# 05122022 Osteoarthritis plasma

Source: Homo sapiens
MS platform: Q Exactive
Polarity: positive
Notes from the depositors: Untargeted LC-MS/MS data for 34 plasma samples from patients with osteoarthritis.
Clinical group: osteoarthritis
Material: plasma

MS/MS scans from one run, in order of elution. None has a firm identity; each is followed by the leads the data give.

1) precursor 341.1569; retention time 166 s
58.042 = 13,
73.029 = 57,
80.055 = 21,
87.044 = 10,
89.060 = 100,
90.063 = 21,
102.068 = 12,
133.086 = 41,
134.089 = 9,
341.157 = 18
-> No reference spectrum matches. Formula candidates: C15H26NaO7+ (score 0.08, explains 58%). By mass alone: 133.086 C6H13O3+, 89.060 C4H9O2+, 87.044 C4H7O2+, 73.029 C3H5O2+.

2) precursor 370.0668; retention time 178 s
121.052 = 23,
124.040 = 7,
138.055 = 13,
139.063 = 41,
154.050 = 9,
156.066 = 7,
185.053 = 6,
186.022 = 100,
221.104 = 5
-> Tentatively COc1c(CS(=O)c2nc3ccc(OC(F)F)cc3[nH]2)[nH]ccc1=O (C15H13F2N3O4S, [M+H]+). (p = 0.62).
Ranked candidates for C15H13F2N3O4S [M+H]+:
- COc1c(CS(=O)c2nc3ccc(OC(F)F)cc3[nH]2)[nH]ccc1=O 62%
- COc1ccnc(CS(=O)c2nc3ccc(OC(F)F)cc3[nH]2)c1O (in silico) 4%
- none of these 34%
Assigned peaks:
- m/z 121.052 C7H7NO+•
- m/z 138.055 C7H8NO2+
- m/z 185.053 C8H7F2N2O+
- m/z 186.022 C7H8NO3S+

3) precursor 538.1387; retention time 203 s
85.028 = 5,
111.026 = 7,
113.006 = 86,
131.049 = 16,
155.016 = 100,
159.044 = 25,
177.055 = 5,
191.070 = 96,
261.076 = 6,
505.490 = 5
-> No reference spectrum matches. Formula candidates: C24H28NO11S+ (score 0.22, explains 83%). By mass alone: 85.028 C4H5O2+.

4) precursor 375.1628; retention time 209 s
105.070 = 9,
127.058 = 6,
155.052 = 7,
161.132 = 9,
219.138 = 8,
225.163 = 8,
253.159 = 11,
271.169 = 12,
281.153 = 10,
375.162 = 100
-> Tentatively 9-mercapto-11,17-dioxoandrosta-3,5-dien-3-yl acetate, CC(=O)OC1=CC2=CCC3C4CCC(=O)C4(C)CC(=O)C3(S)C2(C)CC1 (C21H26O4S, [M+H]+). (p = 0.57).
Assigned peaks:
- m/z 105.070 C8H9+
- m/z 127.058 C7H11S+
- m/z 155.052 C8H11OS+
- m/z 161.132 C12H17+
- m/z 219.138 C14H19O2+
- m/z 225.163 C17H21+
- m/z 253.159 C18H21O+
- m/z 271.169 C18H23O2+
- m/z 281.153 C19H21O2+ (C2H6O2S lost)
- m/z 375.162 precursor

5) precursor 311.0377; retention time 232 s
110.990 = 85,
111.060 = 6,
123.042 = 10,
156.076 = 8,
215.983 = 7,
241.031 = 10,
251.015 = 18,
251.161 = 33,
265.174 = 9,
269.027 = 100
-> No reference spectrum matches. Formula: undetermined. Losses from the precursor: C2H2O to 269.027. By mass alone: 156.076 C6H10N3O2+.

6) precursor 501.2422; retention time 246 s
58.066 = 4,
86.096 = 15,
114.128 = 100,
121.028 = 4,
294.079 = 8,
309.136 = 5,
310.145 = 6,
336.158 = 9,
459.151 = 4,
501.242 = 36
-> [M+H]+ of C27H36N2O5S, probably CCCCNCCCOc1ccc(C(=O)c2c(CCCC)oc3ccc(NS(C)(=O)=O)cc23)cc1. (p = 0.73).
Ranked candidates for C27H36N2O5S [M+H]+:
- CCCCNCCCOc1ccc(C(=O)c2c(CCCC)oc3ccc(NS(C)(=O)=O)cc23)cc1 73%
- none of these 27%
Assigned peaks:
- m/z 86.096 C5H12N+ (*CNCCCC)
- m/z 114.128 C7H16N+ (*CCCNCCCC)
- m/z 294.079 C14H16NO4S+ (*C(=O)c1c(CCCC)oc2ccc(NS(C)(=O)=O)cc12)
- m/z 310.145 C19H20NO3+
- m/z 501.242 precursor

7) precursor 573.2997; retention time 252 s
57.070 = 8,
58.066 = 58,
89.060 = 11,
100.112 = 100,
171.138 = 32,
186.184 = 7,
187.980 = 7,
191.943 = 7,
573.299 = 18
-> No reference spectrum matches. Formula: undetermined. By mass alone: 171.138 C10H19O2+, 100.112 C6H14N+, 89.060 C4H9O2+, 58.066 C3H8N+.

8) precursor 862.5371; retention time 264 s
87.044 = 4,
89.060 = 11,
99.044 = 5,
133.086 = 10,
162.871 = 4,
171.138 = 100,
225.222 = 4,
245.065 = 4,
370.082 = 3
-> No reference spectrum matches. Formula: undetermined. By mass alone: 171.138 C10H19O2+, 133.086 C6H13O3+, 99.044 C5H7O2+, 89.060 C4H9O2+.

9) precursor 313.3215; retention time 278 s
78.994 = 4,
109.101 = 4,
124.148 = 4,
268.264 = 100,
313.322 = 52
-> C19H41N2O+; most likely C19H40N2O as [M+H]+. No structure assigned. (p = 0.90).
Ranked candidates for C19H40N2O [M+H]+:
- N-[3-(dimethylamino)propyl]tetradecanamide, CCCCCCCCCCCCCC(=O)NCCCN(C)C 40%
- N-[2-(dimethylamino)ethyl]pentadecanamide, CCCCCCCCCCCCCCC(=O)NCCN(C)C 16%
- N-[2-(dimethylamino)ethyl]-N-methyltetradecanamide, CCCCCCCCCCCCCC(=O)N(C)CCN(C)C 7%
- N-[3-(dimethylamino)propyl]-2-hexyloctanamide, CCCCCCC(CCCCCC)C(=O)NCCCN(C)C 6%
- none of these 31%
Assigned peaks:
- m/z 109.101 C8H13+
- m/z 268.264 C17H34NO+ (C2H7N lost)
- m/z 313.322 precursor

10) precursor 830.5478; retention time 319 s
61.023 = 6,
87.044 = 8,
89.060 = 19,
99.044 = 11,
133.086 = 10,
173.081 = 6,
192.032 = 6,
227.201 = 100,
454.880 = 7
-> Tentative composition C40H80NO16+. (p = 0.65).
Assigned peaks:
- m/z 87.044 C4H7O2+
- m/z 89.060 C4H9O2+
- m/z 99.044 C5H7O2+
- m/z 133.086 C6H13O3+
- m/z 173.081 C8H13O4+
- m/z 227.201 C14H27O2+

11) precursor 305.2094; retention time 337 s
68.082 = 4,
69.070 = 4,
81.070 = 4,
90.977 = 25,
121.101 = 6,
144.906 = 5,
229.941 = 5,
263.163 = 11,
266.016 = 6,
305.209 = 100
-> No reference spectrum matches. Formula: undetermined. Losses from the precursor: C3H6 to 263.163. By mass alone: 121.101 C9H13+, 81.070 C6H9+, 69.070 C5H9+.

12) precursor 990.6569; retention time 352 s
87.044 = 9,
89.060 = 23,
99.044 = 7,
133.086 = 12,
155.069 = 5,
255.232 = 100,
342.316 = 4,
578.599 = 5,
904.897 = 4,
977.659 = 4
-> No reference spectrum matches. Formula: undetermined. By mass alone: 133.086 C6H13O3+, 99.044 C5H7O2+, 89.060 C4H9O2+, 87.044 C4H7O2+.

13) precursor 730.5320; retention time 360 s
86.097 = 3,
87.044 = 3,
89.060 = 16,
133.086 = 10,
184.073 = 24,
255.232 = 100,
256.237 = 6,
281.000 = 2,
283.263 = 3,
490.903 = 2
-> [M+NH4]+ of C36H72O13; probably CCCCCCCCCCCCCC(=O)OCCOCCOCCOCCOCCOCCOCCOCCOCCOCCOCCO or a near isomer. (p = 0.72).
Ranked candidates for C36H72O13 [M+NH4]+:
- CCCCCCCCCCCCCC(=O)OCCOCCOCCOCCOCCOCCOCCOCCOCCOCCOCCO 72%
- none of these 28%
Assigned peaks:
- m/z 89.060 C4H9O2+
- m/z 133.086 C6H13O3+
- m/z 184.073 C9H12O4+•
- m/z 255.232 C16H31O2+

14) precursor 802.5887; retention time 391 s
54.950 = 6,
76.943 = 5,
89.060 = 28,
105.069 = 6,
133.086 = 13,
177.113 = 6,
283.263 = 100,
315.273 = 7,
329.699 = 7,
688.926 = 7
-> [M+NH4]+ of C40H80O14; probably CCCCCCCCCCCCCCCC(=O)OCCOCCOCCOCCOCCOCCOCCOCCOCCOCCOCCOCCO or a near isomer. (p = 0.70).
Ranked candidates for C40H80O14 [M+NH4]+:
- CCCCCCCCCCCCCCCC(=O)OCCOCCOCCOCCOCCOCCOCCOCCOCCOCCOCCOCCO 70%
- none of these 30%
Assigned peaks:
- m/z 89.060 C4H9O2+
- m/z 133.086 C6H13O3+
- m/z 283.263 C18H35O2+

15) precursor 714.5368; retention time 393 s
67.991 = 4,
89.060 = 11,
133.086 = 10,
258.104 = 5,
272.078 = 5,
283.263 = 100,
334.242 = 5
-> [M+NH4]+ of C36H72O12; probably CCCCCCCCCCCCCCCC(=O)OCCOCCOCCOCCOCCOCCOCCOCCOCCOCCO or a near isomer. Class: Fatty Acyls. (p = 0.71).
Ranked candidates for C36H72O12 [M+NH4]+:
- CCCCCCCCCCCCCCCC(=O)OCCOCCOCCOCCOCCOCCOCCOCCOCCOCCO 71%
- none of these 29%
Assigned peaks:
- m/z 89.060 C4H9O2+
- m/z 133.086 C6H13O3+
- m/z 283.263 C18H35O2+
